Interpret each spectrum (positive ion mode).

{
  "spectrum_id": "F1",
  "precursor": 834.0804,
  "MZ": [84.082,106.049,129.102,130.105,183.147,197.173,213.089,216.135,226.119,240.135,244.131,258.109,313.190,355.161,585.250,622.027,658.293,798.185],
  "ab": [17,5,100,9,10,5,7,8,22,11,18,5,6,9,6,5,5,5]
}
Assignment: Low-mass fragments fit 106.049 C3H8NO3+, 84.082 C5H10N+. Possible markers: 84.082 (lysine or pipecolate immonium). Elutes at 3.0 min.

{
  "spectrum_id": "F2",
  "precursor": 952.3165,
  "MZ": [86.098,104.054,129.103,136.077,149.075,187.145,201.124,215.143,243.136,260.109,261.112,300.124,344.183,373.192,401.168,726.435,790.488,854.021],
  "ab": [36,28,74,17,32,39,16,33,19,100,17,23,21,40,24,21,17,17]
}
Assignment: Low-mass fragments fit 129.103 C6H13N2O+. Elutes at 4.0 min.

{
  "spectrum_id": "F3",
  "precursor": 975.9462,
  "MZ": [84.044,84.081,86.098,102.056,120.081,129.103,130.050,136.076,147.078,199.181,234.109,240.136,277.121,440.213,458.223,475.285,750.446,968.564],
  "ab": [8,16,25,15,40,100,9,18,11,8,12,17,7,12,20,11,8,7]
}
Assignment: Low-mass fragments fit 130.050 C5H8NO3+, 129.103 C6H13N2O+, 120.081 C8H10N+, 102.056 C4H8NO2+, 84.081 C5H10N+, 84.044 C4H6NO+. Possible markers: 120.081 (phenylalanine immonium), 84.081 (lysine or pipecolate immonium). Elutes at 4.9 min.

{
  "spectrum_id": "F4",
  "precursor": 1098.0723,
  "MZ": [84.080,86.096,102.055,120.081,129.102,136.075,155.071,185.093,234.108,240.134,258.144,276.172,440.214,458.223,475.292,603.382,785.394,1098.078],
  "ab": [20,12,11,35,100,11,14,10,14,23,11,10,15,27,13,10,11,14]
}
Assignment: Low-mass fragments fit 155.071 C8H11O3+, 120.081 C8H10N+, 102.055 C4H8NO2+, 86.096 C5H12N+, 84.080 C5H10N+. Possible markers: 120.081 (phenylalanine immonium), 84.080 (lysine or pipecolate immonium). Elutes at 4.9 min.

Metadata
Sample origin: Mus musculus
Instrument: impact
Preparation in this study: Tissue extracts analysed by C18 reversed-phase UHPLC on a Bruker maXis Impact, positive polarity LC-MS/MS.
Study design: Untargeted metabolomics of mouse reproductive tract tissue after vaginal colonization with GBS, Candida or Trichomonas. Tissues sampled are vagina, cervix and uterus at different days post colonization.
Material: uterus
Treatment: Candida colonization
Method: C18 RP-UHPLC positive maXis Impact
MassIVE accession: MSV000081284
